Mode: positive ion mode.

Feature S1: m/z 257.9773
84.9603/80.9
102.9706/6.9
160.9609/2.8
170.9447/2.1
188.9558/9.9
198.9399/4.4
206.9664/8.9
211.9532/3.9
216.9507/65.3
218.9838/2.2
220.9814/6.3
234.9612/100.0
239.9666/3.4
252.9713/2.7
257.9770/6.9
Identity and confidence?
Likely inorganic or metal-containing ion. Elutes at 0.5 min.

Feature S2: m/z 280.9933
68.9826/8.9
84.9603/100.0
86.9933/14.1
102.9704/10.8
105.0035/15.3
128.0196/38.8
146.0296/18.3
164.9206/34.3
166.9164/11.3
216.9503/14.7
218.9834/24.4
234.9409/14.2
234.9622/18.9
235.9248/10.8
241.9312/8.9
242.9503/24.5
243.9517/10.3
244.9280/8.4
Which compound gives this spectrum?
Likely inorganic or metal-containing ion. Elutes at 0.6 min.

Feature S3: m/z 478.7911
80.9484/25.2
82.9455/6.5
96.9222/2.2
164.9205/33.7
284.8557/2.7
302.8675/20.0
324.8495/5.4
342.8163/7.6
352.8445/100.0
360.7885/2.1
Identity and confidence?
Likely inorganic or metal-containing ion. Elutes at 0.6 min.

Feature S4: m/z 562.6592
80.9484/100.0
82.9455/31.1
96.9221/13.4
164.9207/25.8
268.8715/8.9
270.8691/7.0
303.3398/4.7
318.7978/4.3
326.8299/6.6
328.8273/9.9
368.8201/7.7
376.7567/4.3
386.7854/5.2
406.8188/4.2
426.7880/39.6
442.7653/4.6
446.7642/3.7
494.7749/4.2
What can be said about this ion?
Likely inorganic or metal-containing ion. Elutes at 0.6 min.

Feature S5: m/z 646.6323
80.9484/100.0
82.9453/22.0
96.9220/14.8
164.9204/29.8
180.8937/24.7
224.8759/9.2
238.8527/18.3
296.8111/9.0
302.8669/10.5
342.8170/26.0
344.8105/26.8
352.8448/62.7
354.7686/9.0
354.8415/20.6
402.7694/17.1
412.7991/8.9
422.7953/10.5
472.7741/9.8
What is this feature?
Likely inorganic or metal-containing ion. Elutes at 0.6 min.

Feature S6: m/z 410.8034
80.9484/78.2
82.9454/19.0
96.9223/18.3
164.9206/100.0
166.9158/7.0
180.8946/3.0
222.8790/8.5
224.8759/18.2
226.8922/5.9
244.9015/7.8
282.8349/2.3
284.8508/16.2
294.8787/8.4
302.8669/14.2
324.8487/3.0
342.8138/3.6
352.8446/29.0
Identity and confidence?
Likely inorganic or metal-containing ion. Elutes at 0.6 min.

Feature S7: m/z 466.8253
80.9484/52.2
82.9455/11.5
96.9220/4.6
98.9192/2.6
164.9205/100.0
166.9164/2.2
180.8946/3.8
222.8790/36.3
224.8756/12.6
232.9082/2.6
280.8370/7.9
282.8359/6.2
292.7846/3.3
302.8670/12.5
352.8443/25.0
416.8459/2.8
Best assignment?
Likely inorganic or metal-containing ion. Elutes at 0.7 min.

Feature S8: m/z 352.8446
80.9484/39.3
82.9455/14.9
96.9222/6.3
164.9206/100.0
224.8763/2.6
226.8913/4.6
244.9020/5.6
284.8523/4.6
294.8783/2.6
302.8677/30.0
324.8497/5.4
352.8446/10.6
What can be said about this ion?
Likely inorganic or metal-containing ion. Elutes at 0.7 min.

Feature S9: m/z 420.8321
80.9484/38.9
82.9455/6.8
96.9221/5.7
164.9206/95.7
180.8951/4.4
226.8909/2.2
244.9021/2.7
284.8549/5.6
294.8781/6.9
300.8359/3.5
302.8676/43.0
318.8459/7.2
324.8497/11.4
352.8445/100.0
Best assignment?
Likely inorganic or metal-containing ion. Elutes at 0.7 min.

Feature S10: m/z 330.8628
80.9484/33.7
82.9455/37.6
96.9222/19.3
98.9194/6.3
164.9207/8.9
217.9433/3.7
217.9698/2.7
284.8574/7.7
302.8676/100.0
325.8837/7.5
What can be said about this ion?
Likely inorganic or metal-containing ion. Elutes at 0.7 min.

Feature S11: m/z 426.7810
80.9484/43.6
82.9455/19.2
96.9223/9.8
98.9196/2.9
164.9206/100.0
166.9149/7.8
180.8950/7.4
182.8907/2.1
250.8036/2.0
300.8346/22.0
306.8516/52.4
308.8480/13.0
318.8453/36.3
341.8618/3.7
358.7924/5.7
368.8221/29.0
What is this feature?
Likely inorganic or metal-containing ion. Elutes at 0.7 min.

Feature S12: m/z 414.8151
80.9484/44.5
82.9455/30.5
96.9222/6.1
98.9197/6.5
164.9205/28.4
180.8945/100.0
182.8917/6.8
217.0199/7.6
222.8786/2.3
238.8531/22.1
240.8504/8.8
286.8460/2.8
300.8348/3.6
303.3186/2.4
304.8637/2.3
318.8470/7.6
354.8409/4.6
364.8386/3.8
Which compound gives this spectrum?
Likely inorganic or metal-containing ion. Elutes at 0.7 min.

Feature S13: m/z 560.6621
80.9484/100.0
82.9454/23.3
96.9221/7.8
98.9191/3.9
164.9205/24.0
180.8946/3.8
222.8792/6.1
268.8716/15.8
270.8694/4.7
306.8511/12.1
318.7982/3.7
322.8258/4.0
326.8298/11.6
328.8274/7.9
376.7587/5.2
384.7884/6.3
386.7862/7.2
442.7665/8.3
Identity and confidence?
Likely inorganic or metal-containing ion. Elutes at 0.7 min.

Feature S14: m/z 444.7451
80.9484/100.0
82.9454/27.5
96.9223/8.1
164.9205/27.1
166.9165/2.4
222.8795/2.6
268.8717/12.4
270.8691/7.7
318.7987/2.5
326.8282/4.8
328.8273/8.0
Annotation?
Likely inorganic or metal-containing ion. Elutes at 0.7 min.

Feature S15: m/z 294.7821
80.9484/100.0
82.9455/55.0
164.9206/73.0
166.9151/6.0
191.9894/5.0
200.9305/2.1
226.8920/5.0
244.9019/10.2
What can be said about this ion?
Likely inorganic or metal-containing ion. Elutes at 0.7 min.

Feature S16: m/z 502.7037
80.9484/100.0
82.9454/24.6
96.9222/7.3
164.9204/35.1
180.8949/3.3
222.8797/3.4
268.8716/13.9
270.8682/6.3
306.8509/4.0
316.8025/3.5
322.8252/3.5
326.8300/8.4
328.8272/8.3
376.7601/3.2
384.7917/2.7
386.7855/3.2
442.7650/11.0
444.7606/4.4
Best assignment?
Likely inorganic or metal-containing ion. Elutes at 0.7 min.

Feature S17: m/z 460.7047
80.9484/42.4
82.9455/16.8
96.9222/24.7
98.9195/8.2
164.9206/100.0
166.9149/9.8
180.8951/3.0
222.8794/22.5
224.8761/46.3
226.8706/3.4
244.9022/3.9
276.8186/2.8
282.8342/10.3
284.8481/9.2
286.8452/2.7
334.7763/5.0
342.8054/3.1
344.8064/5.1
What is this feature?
Likely inorganic or metal-containing ion. Elutes at 0.7 min.

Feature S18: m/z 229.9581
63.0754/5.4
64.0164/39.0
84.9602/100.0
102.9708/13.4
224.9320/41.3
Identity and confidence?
Likely inorganic or metal-containing ion. Elutes at 0.7 min.

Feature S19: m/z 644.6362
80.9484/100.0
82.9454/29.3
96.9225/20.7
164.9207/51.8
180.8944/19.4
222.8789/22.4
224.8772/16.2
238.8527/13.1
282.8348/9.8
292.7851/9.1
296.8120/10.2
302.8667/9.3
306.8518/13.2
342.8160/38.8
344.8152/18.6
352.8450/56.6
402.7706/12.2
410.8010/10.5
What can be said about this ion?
Likely inorganic or metal-containing ion. Elutes at 0.7 min.

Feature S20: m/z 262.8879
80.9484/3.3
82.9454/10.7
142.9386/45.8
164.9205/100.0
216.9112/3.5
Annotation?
Likely inorganic or metal-containing ion. Elutes at 0.7 min.

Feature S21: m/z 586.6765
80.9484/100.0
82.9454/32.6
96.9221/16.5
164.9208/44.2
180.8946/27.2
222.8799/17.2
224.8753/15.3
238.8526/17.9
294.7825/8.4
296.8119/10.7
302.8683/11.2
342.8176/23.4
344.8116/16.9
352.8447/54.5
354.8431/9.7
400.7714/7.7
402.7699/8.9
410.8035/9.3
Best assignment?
Likely inorganic or metal-containing ion. Elutes at 0.7 min.

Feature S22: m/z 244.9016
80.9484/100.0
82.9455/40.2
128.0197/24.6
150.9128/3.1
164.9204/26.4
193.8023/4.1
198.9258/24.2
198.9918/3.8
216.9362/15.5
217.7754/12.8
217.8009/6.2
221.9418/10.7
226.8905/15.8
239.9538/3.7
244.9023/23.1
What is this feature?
Likely inorganic or metal-containing ion. Elutes at 0.7 min.

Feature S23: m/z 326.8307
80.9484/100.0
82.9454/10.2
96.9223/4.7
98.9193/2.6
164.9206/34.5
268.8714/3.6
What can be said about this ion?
Likely inorganic or metal-containing ion. Elutes at 0.7 min.

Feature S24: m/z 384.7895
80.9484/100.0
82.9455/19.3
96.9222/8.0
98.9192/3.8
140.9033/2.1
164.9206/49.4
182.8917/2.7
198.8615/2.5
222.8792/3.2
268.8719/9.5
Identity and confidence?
Likely inorganic or metal-containing ion. Elutes at 0.7 min.

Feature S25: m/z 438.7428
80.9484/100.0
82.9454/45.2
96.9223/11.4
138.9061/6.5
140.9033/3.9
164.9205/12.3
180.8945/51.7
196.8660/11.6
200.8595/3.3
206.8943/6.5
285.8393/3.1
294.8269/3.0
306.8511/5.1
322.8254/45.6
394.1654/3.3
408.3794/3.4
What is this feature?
Likely inorganic or metal-containing ion. Elutes at 0.7 min.

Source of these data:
Source given for the study: environmental samples
Acquired on: Q Exactive HF
Preparation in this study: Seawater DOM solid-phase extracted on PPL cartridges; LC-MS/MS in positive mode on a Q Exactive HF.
Study design: Dissolved organic matter extracted from seawater by PPL solid-phase extraction was profiled by untargeted LC-MS/MS in positive mode. Samples include ocean casts and shipboard incubation experiments (E1-E3) with time zero and final or later time points.
Sample: setting: incubation experiment E3; method: LC-MS/MS positive mode, Q Exactive HF; extract: PPL solid-phase extraction; material: seawater dissolved organic matter
Title: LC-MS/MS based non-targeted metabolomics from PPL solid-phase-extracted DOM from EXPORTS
Keywords: DOM, LC-MS/MS
